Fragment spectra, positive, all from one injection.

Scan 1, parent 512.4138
83.0853 1
85.1010 15 C6H13+
87.0437 2
89.0595 100 C4H9O2+
97.1010 4
99.1167 2
107.0701 3
111.1168 1
117.0906 3
133.0855 64 C6H13O3+
177.1116 17 C8H17O4+
213.2213 3
221.1380 2
239.1479 1
256.2629 1
257.2477 7 C16H33O2+
283.1740 2
283.2625 1
301.2724 5
327.2001 11 C14H31O8+ loss of C12H27N
447.3440 2
495.3867 14 C26H55O8+ loss of NH3
Result: Likely Dodecylheptaglycol, CCCCCCCCCCCCOCCOCCOCCOCCOCCOCCOCCO or a close isomer (C26H54O8, [M+NH4]+). Confidence 0.70. Retention 5.8 min.
Chance of each structure for C26H54O8 [M+NH4]+: 0.70 Dodecylheptaglycol, CCCCCCCCCCCCOCCOCCOCCOCCOCCOCCOCCO | 0.30 other

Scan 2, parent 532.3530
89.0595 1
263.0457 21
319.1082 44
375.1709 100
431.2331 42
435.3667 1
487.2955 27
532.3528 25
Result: Precursor loses C2H7N to 487.2955. Formula candidates: C31H51NO4P+ 0.41. Retention 6.1 min.

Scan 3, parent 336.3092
79.0087 3
80.9477 13
83.0851 4 C6H11+
85.1011 16 C6H13+
89.0596 100
90.9766 4
93.0696 4
95.0853 12 C7H11+
109.1009 5 C8H13+
133.0854 23
151.0961 90 C6H15O4+ loss of C12H27N
319.2818 28 C18H39O4+ loss of NH3
Result: Likely Triethylene Glycol Monododecyl Ether, CCCCCCCCCCCCOCCOCCOCCO or a close isomer (C18H38O4, [M+NH4]+). Confidence 0.71. Retention 5.9 min.
Chance of each structure for C18H38O4 [M+NH4]+: 0.71 Triethylene Glycol Monododecyl Ether, CCCCCCCCCCCCOCCOCCOCCO | 0.06 2-[2-[2-(10-methylundecoxy)ethoxy]ethoxy]ethanol, CC(C)CCCCCCCCCOCCOCCOCCO | 0.05 2-[2-[2-(3-methylundecoxy)ethoxy]ethoxy]ethanol, CCCCCCCCC(C)CCOCCOCCOCCO | 0.04 2-[2-[2-(9-methylundecoxy)ethoxy]ethoxy]ethanol, CCC(C)CCCCCCCCOCCOCCOCCO | 0.03 2-[2-[2-(5-methylundecoxy)ethoxy]ethoxy]ethanol, CCCCCCC(C)CCCCOCCOCCOCCO | 0.11 other

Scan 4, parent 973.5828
263.0457 23 C13H12O4P+
319.1083 43 C17H20O4P+
375.1710 100 C21H28O4P+
431.2333 38
487.2953 16
Result: Ion formula probably C58H87O8P2+. Confidence 0.83. Retention 6.1 min.
Chance of each structure for C29H43O4P [2M+H]+: 0.30 CC(C)(C)c1cc2c(c(C(C)(C)C)c1)OP(=O)(O)Oc1c(cc(C(C)(C)C)cc1C(C)(C)C)C2 | 0.70 other

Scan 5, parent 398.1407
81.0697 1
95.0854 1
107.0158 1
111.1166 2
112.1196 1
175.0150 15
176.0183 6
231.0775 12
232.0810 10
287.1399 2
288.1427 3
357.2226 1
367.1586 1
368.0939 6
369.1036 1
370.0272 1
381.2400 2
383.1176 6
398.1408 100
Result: Formula candidates: C16H25NNaO9+ 0.60. The first would be C16H25NO9 as [M+Na]+. Under C16H25NNaO9+: fragments: 368.0939 C14H19NNaO9+, 288.1427 C13H22NO6+, 232.0810 C9H14NO6+, 111.1166 C8H15+, 95.0854 C7H11+, 81.0697 C6H9+. Retention 6.1 min.

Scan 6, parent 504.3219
263.0457 22 C13H12O4P+
319.1082 46 C17H20O4P+ loss of C12H27N
375.1709 100 C21H28O4P+ loss of C8H19N
431.2331 43 C25H36O4P+ loss of C4H11N
487.2954 26 C29H44O4P+ loss of NH3
Result: Tentatively CC(C)(C)c1cc2c(c(C(C)(C)C)c1)OP(=O)(O)Oc1c(cc(C(C)(C)C)cc1C(C)(C)C)C2 (C29H43O4P, [M+NH4]+). Confidence 0.63. Retention 6.2 min.
Chance of each structure for C29H43O4P [M+NH4]+: 0.63 CC(C)(C)c1cc2c(c(C(C)(C)C)c1)OP(=O)(O)Oc1c(cc(C(C)(C)C)cc1C(C)(C)C)C2 | 0.37 other

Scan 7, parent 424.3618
83.0853 1
85.1011 18 C6H13+
87.0436 1
89.0595 100
97.1011 3
99.1164 3
107.0700 4
111.1166 1
113.1321 1
117.0907 2
133.0856 59
151.0956 5 C6H15O4+
169.1944 1
177.1115 14
195.1222 5 C8H19O5+
239.1246 1
239.1481 28 C10H23O6+ loss of C12H27N
257.2462 5
301.2727 1
371.2955 1
389.3061 1
407.3357 32 C22H47O6+ loss of NH3
Result: Likely Laureth-5, CCCCCCCCCCCCOCCOCCOCCOCCOCCO or a close isomer (C22H46O6, [M+NH4]+). Likely class: Organooxygen compounds. Confidence 0.82. Retention 5.8 min.
Chance of each structure for C22H46O6 [M+NH4]+: 0.82 Laureth-5, CCCCCCCCCCCCOCCOCCOCCOCCOCCO | 0.18 other

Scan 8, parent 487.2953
263.0456 40 C13H12O4P+
319.1080 52 C17H20O4P+ loss of C12H24
375.1707 100 C21H28O4P+ loss of C8H16
431.2328 20 C25H36O4P+ loss of C4H8
487.2944 2 precursor
Result: Tentatively CC(C)(C)c1cc2c(c(C(C)(C)C)c1)OP(=O)(O)Oc1c(cc(C(C)(C)C)cc1C(C)(C)C)C2 (C29H43O4P, [M+H]+). Confidence 0.54. Retention 6.0 min.
Chance of each structure for C29H43O4P [M+H]+: 0.54 CC(C)(C)c1cc2c(c(C(C)(C)C)c1)OP(=O)(O)Oc1c(cc(C(C)(C)C)cc1C(C)(C)C)C2 | 0.04 CC(C)(C)c1ccc2c(C(C)(C)C)c1Cc1c(C(C)(C)C)ccc(c1C(C)(C)C)OP(=O)(O)O2 | 0.04 COP1(=O)Oc2c(cc(C(C)(C)C)cc2C(C)(C)C)-c2cc(C(C)(C)C)cc(C(C)(C)C)c2O1 | 0.04 CC(C)(C)c1cc2c(c(C(C)(C)C)c1)Cc1c(cc(C(C)(C)C)cc1C(C)(C)C)OP(=O)(O)O2 | 0.34 other

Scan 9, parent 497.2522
81.0699 2
89.0594 4
90.9759 3
93.0703 2
109.1008 2
133.0854 2
152.8413 2
155.0103 3
179.0692 3
208.9263 2
221.1173 15 C13H17O3+
249.1114 100 C14H17O4+
260.9576 10
277.1074 3
285.1723 2
303.1835 3
311.7057 2
319.1536 9 C18H23O5+ loss of C11H14O2
415.0931 11
427.2099 7 C25H31O6+ loss of C4H6O
433.1035 22
487.6574 2
Result: Ion formula probably C29H37O7+. Confidence 0.59. Retention 6.1 min.

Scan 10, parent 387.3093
75.0441 100 C3H7O2+
81.0698 51 C6H9+
83.0490 5 C5H7O+
83.0855 40 C6H11+
85.1011 47 C6H13+
87.0440 5 C4H7O2+
95.0853 86 C7H11+
97.1010 25 C7H13+
109.1009 46 C8H13+
111.1166 9 C8H15+
113.0597 2
123.1164 27 C9H15+
125.1320 5 C9H17+
131.0699 49 C6H11O3+
137.1321 13 C10H17+
149.0806 3
151.1477 5 C11H19+
221.2259 5 C16H29+ loss of C6H14O5
239.2361 35 C16H31O+ loss of C6H12O4
313.2728 11 C19H37O3+ loss of C3H6O2
325.2714 5 C20H37O3+ loss of C2H6O2
387.3133 22 precursor
Result: Likely formula C22H42O5 ([M+H]+, ion C22H43O5+). Confidence 0.73. Retention 6.0 min.
Chance of each structure for C22H44O6 [M+H-H2O]+: 0.05 [3-(2,3-dihydroxypropoxy)-2-hydroxypropyl] hexadecanoate, CCCCCCCCCCCCCCCC(=O)OCC(O)COCC(O)CO | 0.95 other

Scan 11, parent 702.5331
85.1013 2
87.0440 10 C4H7O2+
89.0596 100 C4H9O2+
107.0702 1
117.0906 1
131.0701 2
133.0856 75 C6H13O3+
163.1113 4 C11H15O+
164.1146 1
175.0964 3
177.1118 20 C8H17O4+
201.0910 1
221.1382 3
239.1494 1
257.1535 2
259.1691 1
283.1751 1
327.2014 1
503.3047 12 C22H47O12+ loss of C13H29N
702.5416 1 precursor
Result: Ion formula probably C35H76NO12+. Confidence 0.58. Retention 5.9 min.
Chance of each structure for C35H72O12 [M+NH4]+: 0.41 CCCCCCCCCCCCCOCCOCCOCCOCCOCCOCCOCCOCCOCCOCCOCCO | 0.59 other

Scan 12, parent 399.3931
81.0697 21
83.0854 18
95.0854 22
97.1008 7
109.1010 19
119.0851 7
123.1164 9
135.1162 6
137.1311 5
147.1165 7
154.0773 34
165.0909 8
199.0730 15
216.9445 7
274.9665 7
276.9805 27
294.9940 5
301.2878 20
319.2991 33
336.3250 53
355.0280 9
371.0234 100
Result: Low-mass fragments fit 147.1165 C11H15+, 135.1162 C10H15+, 123.1164 C9H15+, 119.0851 C9H11+, 109.1010 C8H13+, 97.1008 C7H13+, 95.0854 C7H11+, 83.0854 C6H11+, 81.0697 C6H9+. Retention 5.9 min.

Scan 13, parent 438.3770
85.1010 1
87.0440 1
89.0595 100
107.0699 3
133.0855 77
151.0961 7 C6H15O4+
177.1116 12
195.1222 6 C8H19O5+
239.1482 85 C10H23O6+ loss of C13H29N
421.3515 2
Result: Likely formula C23H48O6 ([M+NH4]+, ion C23H52NO6+). Likely class: Organooxygen compounds. Confidence 0.89. Retention 6.0 min.
Chance of each structure for C23H48O6 [M+NH4]+: 0.20 2-[2-[2-[2-(2-tridecoxyethoxy)ethoxy]ethoxy]ethoxy]ethanol, CCCCCCCCCCCCCOCCOCCOCCOCCOCCO | 0.11 CCCCCCCCCCCC(C)OCCOCCOCCOCCOCCO (in silico) | 0.69 other

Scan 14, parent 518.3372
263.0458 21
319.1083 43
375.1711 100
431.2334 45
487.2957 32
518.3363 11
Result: Precursor loses CH5N to 487.2957. Formula candidates: C30H49NO4P+ 0.36. Retention 6.3 min.

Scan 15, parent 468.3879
83.0854 1
85.1011 14 C6H13+
87.0438 1
89.0595 100
97.1010 4 C7H13+
99.1166 3
107.0701 2
111.1162 1
117.0908 1
133.0856 55
169.1945 1
177.1117 17
195.1216 3
213.2200 2
221.1370 2
239.1481 1
257.2466 7 C16H33O2+
283.1741 19 C12H27O7+ loss of C12H27N
301.2735 3
407.3340 1
447.3414 1
451.3617 21 C24H51O7+ loss of NH3
Result: Likely formula C24H50O7 ([M+NH4]+, ion C24H54NO7+). Likely class: Organooxygen compounds. Confidence 0.82. Retention 5.8 min.
Chance of each structure for C24H50O7 [M+NH4]+: 0.38 Hexaethylene glycol monododecyl ether, CCCCCCCCCCCCOCCOCCOCCOCCOCCOCCO | 0.05 CCCCCCCCCCC(C)OCCOCCOCCOCCOCCOCCO (in silico) | 0.57 other

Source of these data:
Species: Homo sapiens
Acquired on: Q Exactive
Material: tooth powder
Extract: methanol-water (1:1)
Clinical group: no disease reported
Method: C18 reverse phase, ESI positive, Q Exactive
Dataset: phase2 1000 teeth
